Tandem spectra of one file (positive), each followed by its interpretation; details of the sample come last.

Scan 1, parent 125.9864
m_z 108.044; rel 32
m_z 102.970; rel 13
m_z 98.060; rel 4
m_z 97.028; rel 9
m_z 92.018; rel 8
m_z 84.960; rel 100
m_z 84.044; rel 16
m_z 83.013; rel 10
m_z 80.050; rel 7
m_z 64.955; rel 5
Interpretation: Reads as calcium adduct ion (CaC3H4NO2+). (p = 0.65). It comes off at 5.9 min.

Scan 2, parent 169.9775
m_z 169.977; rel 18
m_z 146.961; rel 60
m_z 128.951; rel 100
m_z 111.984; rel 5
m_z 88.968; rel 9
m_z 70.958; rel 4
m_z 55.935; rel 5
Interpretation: Reads as inorganic or metal-containing ion. (p = 0.80). It comes off at 5.9 min.

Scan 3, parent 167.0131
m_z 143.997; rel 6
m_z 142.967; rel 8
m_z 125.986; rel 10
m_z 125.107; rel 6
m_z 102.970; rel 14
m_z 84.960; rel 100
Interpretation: Reads as inorganic or metal-containing ion. (p = 0.80). It comes off at 5.9 min.

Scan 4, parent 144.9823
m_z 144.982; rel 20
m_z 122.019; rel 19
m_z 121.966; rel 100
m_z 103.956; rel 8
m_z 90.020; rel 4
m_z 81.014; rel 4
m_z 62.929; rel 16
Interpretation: Reads as inorganic or metal-containing ion. This scan alone may not settle the call. (p = 0.78). It comes off at 5.9 min.

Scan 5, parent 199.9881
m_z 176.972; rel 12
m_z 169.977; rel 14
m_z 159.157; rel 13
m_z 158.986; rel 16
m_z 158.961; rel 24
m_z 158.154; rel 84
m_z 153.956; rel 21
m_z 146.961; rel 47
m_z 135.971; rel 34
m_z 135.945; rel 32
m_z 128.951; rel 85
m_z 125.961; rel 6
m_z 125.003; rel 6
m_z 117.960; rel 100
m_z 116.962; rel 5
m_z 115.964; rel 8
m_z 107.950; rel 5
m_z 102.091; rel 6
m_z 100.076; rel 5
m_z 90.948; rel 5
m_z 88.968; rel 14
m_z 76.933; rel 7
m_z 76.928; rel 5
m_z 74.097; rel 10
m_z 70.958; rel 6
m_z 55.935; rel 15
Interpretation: Reads as inorganic or metal-containing ion. (p = 0.80). It comes off at 5.9 min.

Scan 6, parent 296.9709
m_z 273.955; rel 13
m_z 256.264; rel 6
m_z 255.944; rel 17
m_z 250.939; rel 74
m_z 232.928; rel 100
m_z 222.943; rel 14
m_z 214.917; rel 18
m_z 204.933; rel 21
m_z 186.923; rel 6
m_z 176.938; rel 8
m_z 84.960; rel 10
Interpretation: Reads as inorganic or metal-containing ion. (p = 0.80). It comes off at 5.9 min.

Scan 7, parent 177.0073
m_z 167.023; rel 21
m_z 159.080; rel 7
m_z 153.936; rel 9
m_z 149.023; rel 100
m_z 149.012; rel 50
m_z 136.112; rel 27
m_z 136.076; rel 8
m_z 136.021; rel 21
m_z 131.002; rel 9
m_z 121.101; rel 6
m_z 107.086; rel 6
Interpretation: Mass differences fit CO to 149.012. It comes off at 5.9 min.

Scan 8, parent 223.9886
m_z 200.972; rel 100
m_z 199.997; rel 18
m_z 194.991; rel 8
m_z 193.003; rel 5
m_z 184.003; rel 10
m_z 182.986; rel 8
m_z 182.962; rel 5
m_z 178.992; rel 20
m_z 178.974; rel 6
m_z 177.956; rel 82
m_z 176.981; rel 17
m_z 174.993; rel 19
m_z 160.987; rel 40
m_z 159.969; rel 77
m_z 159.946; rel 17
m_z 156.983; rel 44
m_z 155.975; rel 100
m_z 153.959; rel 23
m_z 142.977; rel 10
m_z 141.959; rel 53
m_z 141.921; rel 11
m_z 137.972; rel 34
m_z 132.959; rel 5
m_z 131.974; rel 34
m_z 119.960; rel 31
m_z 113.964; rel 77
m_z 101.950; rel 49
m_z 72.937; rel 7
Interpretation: Reads as inorganic or metal-containing ion. (p = 0.80). It comes off at 5.9 min.

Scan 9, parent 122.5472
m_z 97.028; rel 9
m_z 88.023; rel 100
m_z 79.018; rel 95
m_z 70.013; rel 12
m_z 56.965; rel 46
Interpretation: No confident match or formula. It comes off at 5.9 min.

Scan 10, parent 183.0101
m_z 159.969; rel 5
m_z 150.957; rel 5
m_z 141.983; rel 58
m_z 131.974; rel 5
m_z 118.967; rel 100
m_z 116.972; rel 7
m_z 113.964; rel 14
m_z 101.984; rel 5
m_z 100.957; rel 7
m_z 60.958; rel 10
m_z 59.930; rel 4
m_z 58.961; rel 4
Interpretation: Reads as inorganic or metal-containing ion. (p = 0.80). It comes off at 5.9 min.

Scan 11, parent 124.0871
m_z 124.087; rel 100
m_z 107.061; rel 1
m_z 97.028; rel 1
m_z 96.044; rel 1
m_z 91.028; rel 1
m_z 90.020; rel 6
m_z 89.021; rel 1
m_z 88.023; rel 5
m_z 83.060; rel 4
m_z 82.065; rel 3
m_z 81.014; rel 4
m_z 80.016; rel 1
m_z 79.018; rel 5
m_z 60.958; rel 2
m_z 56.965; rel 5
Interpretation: Mass differences fit NH3 to 107.061. It comes off at 5.9 min.

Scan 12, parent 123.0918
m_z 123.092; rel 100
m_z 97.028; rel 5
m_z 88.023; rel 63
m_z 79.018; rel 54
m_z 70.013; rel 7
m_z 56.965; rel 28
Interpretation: Ion formula probably C7H11N2+. The call may need more than this one scan. It comes off at 5.9 min.

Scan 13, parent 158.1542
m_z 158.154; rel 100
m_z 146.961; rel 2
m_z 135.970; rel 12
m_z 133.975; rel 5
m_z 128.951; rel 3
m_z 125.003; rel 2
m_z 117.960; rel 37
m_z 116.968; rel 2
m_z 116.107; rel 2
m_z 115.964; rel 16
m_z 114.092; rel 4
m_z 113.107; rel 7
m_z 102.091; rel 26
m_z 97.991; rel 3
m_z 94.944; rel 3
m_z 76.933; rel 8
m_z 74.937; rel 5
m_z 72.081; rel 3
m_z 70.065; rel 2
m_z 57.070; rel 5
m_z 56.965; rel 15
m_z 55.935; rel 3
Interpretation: Ion formula probably C9H20NO+. The call may need more than this one scan. It comes off at 5.9 min.

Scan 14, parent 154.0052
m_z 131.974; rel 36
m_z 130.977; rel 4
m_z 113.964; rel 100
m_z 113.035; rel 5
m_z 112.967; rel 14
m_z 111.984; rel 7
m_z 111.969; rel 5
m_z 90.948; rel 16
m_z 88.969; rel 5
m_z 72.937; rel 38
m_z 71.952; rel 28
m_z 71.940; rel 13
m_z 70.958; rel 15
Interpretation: Reads as inorganic or metal-containing ion. (p = 0.80). It comes off at 5.9 min.

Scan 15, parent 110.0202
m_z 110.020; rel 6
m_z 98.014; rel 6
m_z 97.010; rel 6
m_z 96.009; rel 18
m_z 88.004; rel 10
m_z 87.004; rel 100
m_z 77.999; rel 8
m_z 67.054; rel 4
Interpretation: Reads as magnesium adduct ion (MgC2H4N3O+). This scan alone may not settle the call. (p = 0.90). It comes off at 5.9 min.

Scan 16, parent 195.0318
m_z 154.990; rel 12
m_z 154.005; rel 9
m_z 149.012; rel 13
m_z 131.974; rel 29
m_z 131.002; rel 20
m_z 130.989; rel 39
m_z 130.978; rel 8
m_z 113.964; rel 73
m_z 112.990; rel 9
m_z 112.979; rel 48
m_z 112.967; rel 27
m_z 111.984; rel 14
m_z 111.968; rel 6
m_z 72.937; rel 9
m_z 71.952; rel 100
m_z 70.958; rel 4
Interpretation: Reads as inorganic or metal-containing ion. (p = 0.80). It comes off at 5.9 min.

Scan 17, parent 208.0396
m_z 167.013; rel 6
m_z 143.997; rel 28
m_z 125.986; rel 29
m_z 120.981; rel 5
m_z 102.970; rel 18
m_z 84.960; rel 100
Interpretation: Reads as calcium adduct ion (CaC7H10N3O2+). (p = 0.80). It comes off at 6.0 min.

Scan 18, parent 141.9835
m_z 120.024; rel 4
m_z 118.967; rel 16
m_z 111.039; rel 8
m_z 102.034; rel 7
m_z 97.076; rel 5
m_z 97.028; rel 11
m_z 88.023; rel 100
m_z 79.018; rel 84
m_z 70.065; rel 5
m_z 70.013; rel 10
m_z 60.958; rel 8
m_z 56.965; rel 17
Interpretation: Reads as inorganic or metal-containing ion. This scan alone may not settle the call. (p = 0.78). It comes off at 5.9 min.

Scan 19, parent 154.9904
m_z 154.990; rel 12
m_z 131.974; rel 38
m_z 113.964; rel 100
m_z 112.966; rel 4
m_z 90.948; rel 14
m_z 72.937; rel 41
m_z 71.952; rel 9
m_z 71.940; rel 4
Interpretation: Reads as inorganic or metal-containing ion. (p = 0.80). It comes off at 5.9 min.

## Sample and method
MS platform: Q Exactive
This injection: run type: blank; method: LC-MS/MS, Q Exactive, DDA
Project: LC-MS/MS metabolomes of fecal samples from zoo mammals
